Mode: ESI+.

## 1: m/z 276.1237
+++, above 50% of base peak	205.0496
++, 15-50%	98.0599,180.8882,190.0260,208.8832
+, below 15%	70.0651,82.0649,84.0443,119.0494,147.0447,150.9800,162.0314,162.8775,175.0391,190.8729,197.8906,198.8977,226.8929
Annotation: Tentatively COc1cc2c(cc1C=CC(=O)N1CCCC1)OCO2 or a related isomer (C15H17NO4, [M+H]+). (p = 0.50). Elutes at 77 s.
Ranked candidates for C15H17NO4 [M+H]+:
- COc1cc2c(cc1C=CC(=O)N1CCCC1)OCO2 0.23
- COc1cc(C=CC(=O)N2CCCC2)cc2c1OCO2 0.05
- none of these 0.72
Fragment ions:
- 70.0651: C4H8N+
- 82.0649: C5H8N+
- 84.0443: C4H6NO+
- 98.0599: C5H8NO+
- 119.0494: C8H7O+
- 147.0447: C9H7O2+
- 175.0391: C10H7O3+
- 190.0260: C10H6O4+•
- 205.0496: C11H9O4+

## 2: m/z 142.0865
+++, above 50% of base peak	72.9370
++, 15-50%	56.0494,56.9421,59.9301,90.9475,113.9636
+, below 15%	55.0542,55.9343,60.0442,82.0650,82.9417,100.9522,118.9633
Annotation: Ion formula probably C7H12NO2+. Much of the strong signal is not assigned to this ion. Elutes at 81 s.

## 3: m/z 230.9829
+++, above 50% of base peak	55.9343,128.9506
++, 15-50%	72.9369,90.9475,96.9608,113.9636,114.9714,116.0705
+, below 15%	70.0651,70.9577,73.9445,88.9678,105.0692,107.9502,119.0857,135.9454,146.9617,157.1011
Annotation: Likely inorganic or metal-containing ion. (p = 0.80). Elutes at 92 s.

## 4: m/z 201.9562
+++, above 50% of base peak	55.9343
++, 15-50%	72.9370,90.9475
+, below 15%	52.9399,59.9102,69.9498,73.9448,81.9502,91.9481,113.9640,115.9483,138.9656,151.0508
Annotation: Likely inorganic or metal-containing ion. (p = 0.80). Elutes at 93 s.

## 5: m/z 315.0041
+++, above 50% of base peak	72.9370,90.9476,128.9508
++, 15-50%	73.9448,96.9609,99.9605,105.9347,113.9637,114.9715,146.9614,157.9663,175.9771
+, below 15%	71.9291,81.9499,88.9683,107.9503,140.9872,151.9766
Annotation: Likely inorganic or metal-containing ion. (p = 0.80). Elutes at 93 s.

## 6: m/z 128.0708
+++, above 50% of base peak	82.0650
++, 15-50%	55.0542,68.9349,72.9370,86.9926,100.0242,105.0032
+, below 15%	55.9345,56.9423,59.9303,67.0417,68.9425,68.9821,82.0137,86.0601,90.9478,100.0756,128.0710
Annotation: C6H10NO2+; most likely C6H9NO2 as [M+H]+. No structure assigned. Much of the strong signal is not assigned to this ion. Elutes at 94 s.

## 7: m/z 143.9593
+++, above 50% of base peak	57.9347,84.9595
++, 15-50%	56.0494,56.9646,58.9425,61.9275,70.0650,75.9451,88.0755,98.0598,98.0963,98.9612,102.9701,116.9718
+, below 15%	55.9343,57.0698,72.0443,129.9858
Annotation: Likely inorganic or metal-containing ion. (p = 0.80). Elutes at 104 s.

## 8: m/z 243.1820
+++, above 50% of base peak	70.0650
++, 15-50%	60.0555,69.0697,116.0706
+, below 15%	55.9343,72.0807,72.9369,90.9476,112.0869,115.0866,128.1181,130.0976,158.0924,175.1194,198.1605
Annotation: Tentatively CC(C)=CCN=C(N)NCCCC(N)C(=O)O (C11H22N4O2, [M+H]+). Class: Carboxylic acids and derivatives. (p = 0.54). Elutes at 120 s.
Ranked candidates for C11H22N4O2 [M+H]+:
- CC(C)=CCN=C(N)NCCCC(N)C(=O)O 0.54
- none of these 0.46
Fragment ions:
- 69.0697: C5H9+
- 70.0650: C4H8N+
- 72.0807: C4H10N+
- 112.0869: C5H10N3+
- 115.0866: C5H11N2O+
- 116.0706: C5H10NO2+
- 130.0976: C5H12N3O+
- 158.0924: C6H12N3O2+
- 175.1194: C6H15N4O2+

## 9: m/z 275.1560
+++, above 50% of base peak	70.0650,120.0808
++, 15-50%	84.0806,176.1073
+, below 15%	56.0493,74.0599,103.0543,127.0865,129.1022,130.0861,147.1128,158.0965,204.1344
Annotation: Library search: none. Formula: undetermined. Small ions: 120.0808 C8H10N+, 103.0543 C8H7+, 84.0806 C5H10N+, 74.0599 C3H8NO+, 70.0650 C4H8N+. Elutes at 127 s.

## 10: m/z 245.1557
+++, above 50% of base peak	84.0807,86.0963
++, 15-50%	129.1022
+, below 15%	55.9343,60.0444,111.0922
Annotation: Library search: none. Formula: undetermined. Elutes at 127 s.

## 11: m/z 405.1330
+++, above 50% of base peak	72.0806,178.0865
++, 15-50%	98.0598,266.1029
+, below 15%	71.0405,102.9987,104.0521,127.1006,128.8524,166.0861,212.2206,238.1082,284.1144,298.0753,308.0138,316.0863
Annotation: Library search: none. Formula candidates: C18H22N4O5P+ (score 0.09, explains 75%). Small ions: 98.0598 C5H8NO+, 72.0806 C4H10N+. Elutes at 131 s.

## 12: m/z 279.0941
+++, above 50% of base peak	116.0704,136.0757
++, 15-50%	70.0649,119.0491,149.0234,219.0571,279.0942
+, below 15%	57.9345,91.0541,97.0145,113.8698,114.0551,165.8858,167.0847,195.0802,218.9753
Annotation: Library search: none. Formula candidates: C14H13F2N2O2+ (score 0.27, explains 72%); C8H15N4O7+ (score 0.18, explains 68%). Small ions: 136.0757 C8H10NO+, 116.0704 C5H10NO2+, 91.0541 C7H7+, 70.0649 C4H8N+. Elutes at 137 s.

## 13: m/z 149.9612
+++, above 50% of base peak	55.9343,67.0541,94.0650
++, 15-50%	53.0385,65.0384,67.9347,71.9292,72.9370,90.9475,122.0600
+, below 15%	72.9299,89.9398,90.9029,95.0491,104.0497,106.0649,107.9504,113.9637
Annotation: Likely inorganic or metal-containing ion. This scan alone may not settle the call. (p = 0.78). Elutes at 140 s.

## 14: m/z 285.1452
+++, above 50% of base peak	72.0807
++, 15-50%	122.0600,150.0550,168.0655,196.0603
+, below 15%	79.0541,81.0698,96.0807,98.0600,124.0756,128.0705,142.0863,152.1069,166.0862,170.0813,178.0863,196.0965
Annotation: Ion formula probably C13H21N2O5+. (p = 0.65). Elutes at 143 s.
Fragment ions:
- 72.0807: C4H10N+
- 96.0807: C6H10N+
- 98.0600: C5H8NO+
- 122.0600: C7H8NO+
- 124.0756: C7H10NO+
- 128.0705: C6H10NO2+
- 150.0550: C8H8NO2+
- 152.1069: C9H14NO+
- 166.0862: C9H12NO2+
- 168.0655: C8H10NO3+
- 178.0863: C10H12NO2+
- 196.0603: C9H10NO4+
- 196.0965: C10H14NO3+

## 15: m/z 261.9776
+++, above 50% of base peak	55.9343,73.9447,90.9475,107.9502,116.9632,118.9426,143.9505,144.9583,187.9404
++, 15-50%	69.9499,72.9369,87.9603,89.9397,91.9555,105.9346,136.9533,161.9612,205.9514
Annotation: Likely inorganic or metal-containing ion. (p = 0.80). Elutes at 143 s.

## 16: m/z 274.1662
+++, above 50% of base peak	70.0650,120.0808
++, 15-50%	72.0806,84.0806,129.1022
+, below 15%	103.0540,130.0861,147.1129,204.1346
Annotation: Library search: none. Formula candidates: C14H20N5O+ (score 0.32, explains 79%); C13H24NO5+ (score 0.30, explains 77%); C14H28NS2+ (score 0.20, explains 68%). Small ions: 130.0861 C6H12NO2+, 129.1022 C6H13N2O+, 84.0806 C5H10N+, 72.0806 C4H10N+, 70.0650 C4H8N+. Elutes at 153 s.

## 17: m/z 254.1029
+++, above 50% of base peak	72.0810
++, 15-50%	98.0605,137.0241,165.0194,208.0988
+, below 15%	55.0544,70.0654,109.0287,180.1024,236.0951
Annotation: C12H16NO5+; most likely C12H15NO5 as [M+H]+. No structure assigned. (p = 0.71). Elutes at 157 s.
Fragment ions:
- 55.0544: C4H7+
- 70.0654: C4H8N+
- 72.0810: C4H10N+
- 98.0605: C5H8NO+
- 109.0287: C6H5O2+
- 137.0241: C7H5O3+
- 180.1024: C10H14NO2+

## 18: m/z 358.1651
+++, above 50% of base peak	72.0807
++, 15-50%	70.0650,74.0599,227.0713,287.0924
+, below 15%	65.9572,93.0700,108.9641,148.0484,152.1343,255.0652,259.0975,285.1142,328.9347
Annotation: Ion formula probably C20H24NO5+. (p = 0.76). Elutes at 160 s.
Fragment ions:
- 70.0650: C4H8N+
- 72.0807: C4H10N+
- 74.0599: C3H8NO+
- 255.0652: C15H11O4+
- 287.0924: C16H15O5+

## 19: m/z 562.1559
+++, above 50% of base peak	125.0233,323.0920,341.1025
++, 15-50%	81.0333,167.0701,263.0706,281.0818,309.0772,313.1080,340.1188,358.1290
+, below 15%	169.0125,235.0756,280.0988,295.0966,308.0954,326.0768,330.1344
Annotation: Ion formula probably C26H28NO13+. (p = 0.54). Elutes at 160 s.
Fragment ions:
- 81.0333: C5H5O+
- 125.0233: C6H5O3+
- 167.0701: C9H11O3+
- 169.0125: C7H5O5+
- 235.0756: C16H11O2+
- 263.0706: C17H11O3+
- 281.0818: C17H13O4+
- 295.0966: C18H15O4+
- 309.0772: C21H11NO2+•
- 313.1080: C18H17O5+
- 323.0920: C19H15O5+
- 330.1344: C18H20NO5+
- 340.1188: C19H18NO5+
- 341.1025: C19H17O6+
- 358.1290: C19H20NO6+

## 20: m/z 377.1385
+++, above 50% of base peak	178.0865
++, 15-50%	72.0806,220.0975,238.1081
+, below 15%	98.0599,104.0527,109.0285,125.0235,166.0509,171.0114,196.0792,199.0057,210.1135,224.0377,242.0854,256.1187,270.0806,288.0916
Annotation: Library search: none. Formula: undetermined. Small ions: 98.0599 C5H8NO+, 72.0806 C4H10N+. Elutes at 167 s.

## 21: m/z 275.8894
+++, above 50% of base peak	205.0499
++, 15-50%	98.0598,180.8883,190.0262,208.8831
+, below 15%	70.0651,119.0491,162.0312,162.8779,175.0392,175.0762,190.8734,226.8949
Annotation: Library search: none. Formula: undetermined. Small ions: 70.0651 C4H8N+. Elutes at 182 s.

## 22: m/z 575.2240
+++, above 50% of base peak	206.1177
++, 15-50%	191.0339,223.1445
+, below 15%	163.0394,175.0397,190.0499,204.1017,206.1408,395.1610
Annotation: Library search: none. Formula candidates: C28H35N2O11+ (score 0.42, explains 87%). Elutes at 183 s.

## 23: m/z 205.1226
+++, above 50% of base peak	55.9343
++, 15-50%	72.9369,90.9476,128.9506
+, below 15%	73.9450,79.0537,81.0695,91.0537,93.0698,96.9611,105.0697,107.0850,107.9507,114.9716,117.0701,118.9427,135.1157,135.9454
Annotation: The ion is C13H17O2+. This scan alone may not settle the call. Much of the strong signal is not assigned to this ion. Elutes at 187 s.

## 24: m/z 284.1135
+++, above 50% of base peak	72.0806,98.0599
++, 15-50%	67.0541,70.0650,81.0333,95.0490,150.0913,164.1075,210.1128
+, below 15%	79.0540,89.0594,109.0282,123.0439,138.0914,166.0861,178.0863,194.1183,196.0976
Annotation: Ion formula probably C13H18NO6+. (p = 0.61). Elutes at 189 s.
Ranked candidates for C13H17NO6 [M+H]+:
- 2-[3-(furan-2-yl)propanoylamino]hexanedioic acid, O=C(O)CCCC(NC(=O)CCc1ccco1)C(=O)O 0.09
- C=CCC1(C(=O)O)CC2OCC3OC(=O)N(C)C3C2O1 0.03
- none of these 0.88
Fragment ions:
- 67.0541: C5H7+
- 70.0650: C4H8N+
- 72.0806: C4H10N+
- 79.0540: C6H7+
- 81.0333: C5H5O+
- 89.0594: C4H9O2+
- 95.0490: C6H7O+
- 98.0599: C5H8NO+
- 109.0282: C6H5O2+
- 123.0439: C7H7O2+
- 138.0914: C8H12NO+
- 150.0913: C9H12NO+
- 164.1075: C10H14NO+
- 166.0861: C9H12NO2+
- 178.0863: C10H12NO2+
- 194.1183: C11H16NO2+
- 196.0976: C10H14NO3+
- 210.1128: C11H16NO3+

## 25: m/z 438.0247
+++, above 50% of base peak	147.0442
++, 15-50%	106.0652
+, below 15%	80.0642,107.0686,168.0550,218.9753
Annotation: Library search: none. Formula candidates: C16H12N3O10S+ (score 0.55, explains 91%). Assuming C16H12N3O10S+: main product ions: 168.0550 C10H6N3+, 147.0442 C9H7O2+. Elutes at 190 s.

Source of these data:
Organism or sample type: Piper
Mass spectrometer: Orbitrap ID-X
Preparation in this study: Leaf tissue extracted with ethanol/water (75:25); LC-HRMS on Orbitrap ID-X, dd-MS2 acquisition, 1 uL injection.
Material: leaf
Extract: ethanol/water 75:25
Method: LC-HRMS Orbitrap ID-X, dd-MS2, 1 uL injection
Data set: Piper Plants LC-HRMS Screening
